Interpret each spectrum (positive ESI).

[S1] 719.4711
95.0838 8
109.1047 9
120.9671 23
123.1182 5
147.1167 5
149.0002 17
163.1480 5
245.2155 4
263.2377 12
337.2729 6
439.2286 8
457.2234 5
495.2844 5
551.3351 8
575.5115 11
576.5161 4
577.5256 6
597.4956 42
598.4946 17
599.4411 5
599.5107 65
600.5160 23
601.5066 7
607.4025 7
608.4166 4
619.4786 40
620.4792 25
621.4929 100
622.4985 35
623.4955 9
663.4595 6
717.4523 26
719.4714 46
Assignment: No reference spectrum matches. No confident formula. Losses from the precursor: H3PO4 to 621.4929. Small ions: 163.1480 C12H19+, 147.1167 C11H15+. Elutes at 12.0 min.

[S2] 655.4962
319.2262 3
320.2305 1
337.2781 1
339.2914 1 C21H39O3+
340.2955 1
375.2527 1
653.4817 1
655.4966 100 precursor
Assignment: Likely formula C39H68O6 ([M+Na]+, ion C39H68NaO6+). Elutes at 10.8 min.

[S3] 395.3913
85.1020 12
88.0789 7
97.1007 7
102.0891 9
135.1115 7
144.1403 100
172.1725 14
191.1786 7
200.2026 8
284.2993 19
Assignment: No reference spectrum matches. No confident formula. Small ions: 97.1007 C7H13+, 85.1020 C6H13+. Elutes at 10.9 min.

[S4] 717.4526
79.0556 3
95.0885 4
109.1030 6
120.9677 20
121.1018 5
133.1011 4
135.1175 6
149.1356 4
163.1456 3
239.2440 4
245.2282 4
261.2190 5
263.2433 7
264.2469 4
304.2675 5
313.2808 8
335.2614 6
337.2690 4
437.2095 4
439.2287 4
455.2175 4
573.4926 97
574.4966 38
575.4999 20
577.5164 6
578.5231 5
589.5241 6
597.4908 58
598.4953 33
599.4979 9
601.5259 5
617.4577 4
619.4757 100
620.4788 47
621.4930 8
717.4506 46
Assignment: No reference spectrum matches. No confident formula. Losses from the precursor: H3PO4 to 619.4757. Small ions: 135.1175 C10H15+. Elutes at 11.4 min.

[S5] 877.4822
263.2397 2
265.0074 2
283.0194 100 C6H13NaO9P+
284.0234 5
286.9906 30
305.0004 4
573.4885 3
597.4881 22
598.4953 9
599.5043 23
600.5073 8
619.4721 5
620.4778 2
621.4872 2
873.6908 2
874.7000 3
877.4821 37 precursor
Assignment: A weak lead: PI 36:6, C45H75O13P, [M+Na]+. Elutes at 13.2 min.

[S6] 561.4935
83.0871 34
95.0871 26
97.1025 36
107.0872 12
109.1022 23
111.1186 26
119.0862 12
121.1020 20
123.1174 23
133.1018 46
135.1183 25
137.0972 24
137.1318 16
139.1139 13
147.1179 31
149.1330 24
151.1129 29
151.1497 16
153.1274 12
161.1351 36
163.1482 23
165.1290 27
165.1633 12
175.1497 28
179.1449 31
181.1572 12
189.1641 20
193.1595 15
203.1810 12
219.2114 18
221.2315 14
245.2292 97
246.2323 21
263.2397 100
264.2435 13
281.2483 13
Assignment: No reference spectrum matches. No confident formula. Small ions: 163.1482 C12H19+, 151.1129 C10H15O+, 149.1330 C11H17+, 147.1179 C11H15+, 137.0972 C9H13O+, 133.1018 C10H13+, 123.1174 C9H15+, 121.1020 C9H13+, 119.0862 C9H11+, 109.1022 C8H13+. Elutes at 11.3 min.

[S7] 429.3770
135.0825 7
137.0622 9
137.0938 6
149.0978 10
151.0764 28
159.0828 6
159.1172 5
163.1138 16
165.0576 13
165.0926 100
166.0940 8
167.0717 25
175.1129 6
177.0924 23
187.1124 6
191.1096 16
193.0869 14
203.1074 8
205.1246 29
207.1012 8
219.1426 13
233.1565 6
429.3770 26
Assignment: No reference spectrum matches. No confident formula. Small ions: 167.0717 C9H11O3+, 159.1172 C12H15+. Elutes at 10.8 min.

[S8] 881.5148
184.0736 3
283.0191 100 C6H13NaO9P+
284.0227 7
285.0232 2
286.9904 22
287.9942 3
305.0013 2
597.4872 8
598.4908 4
599.5029 10
600.5063 4
619.4686 3
620.4702 2
621.4865 4
622.4905 2
877.4834 8
878.4866 18
879.4987 20
881.5146 19 precursor
Assignment: Likely formula C45H79O13P ([M+Na]+, ion C45H79NaO13P+). A better scan would help confirm this. Elutes at 13.2 min.

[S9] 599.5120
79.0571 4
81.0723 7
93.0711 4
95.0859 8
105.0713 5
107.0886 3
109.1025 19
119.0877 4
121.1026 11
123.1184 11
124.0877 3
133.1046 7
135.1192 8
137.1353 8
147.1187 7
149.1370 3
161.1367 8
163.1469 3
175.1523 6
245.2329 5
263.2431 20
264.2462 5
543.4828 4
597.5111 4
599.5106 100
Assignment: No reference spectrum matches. No confident formula. Small ions: 95.0859 C7H11+, 93.0711 C7H9+. Elutes at 11.5 min.

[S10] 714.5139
79.0566 3
81.0691 3
95.0861 2
107.0884 2
120.9676 13
121.1018 6 C9H13+
123.1163 4
135.1190 4
149.1285 2
161.1346 2
221.2276 2
239.2352 6
243.2126 3
261.2206 4 C18H29O+
263.2336 3
282.2842 5
304.2669 4
313.2776 9
335.2511 3
337.2772 4
439.2312 3
455.2239 3
573.4923 100 C37H65O4+ (C2H7NO6 lost)
574.4944 40
575.5090 11
576.5060 4
589.5207 5 C38H69O4+ (CH3NO6 lost)
597.4961 44
598.4984 16
599.5057 3
617.4608 3
619.4758 60 C34H67O9+ (C5H5NO lost)
620.4771 21
711.4371 32
712.3613 3
712.4354 17
Assignment: Best ion formula, uncertain: C39H72NO10+. The call may need more than this one scan. Elutes at 11.4 min.

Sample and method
Source given for the study: food metagenome
Mass spectrometer: maXis
Preparation in this study: Standard ethanol extraction; C18 reversed-phase UHPLC; Bruker maXis Impact QTOF, positive polarity LC-MS/MS.
Method: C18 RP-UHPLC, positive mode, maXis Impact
Extract: ethanol
Study: GFOP - Food - Plate11 grain nut
Accession: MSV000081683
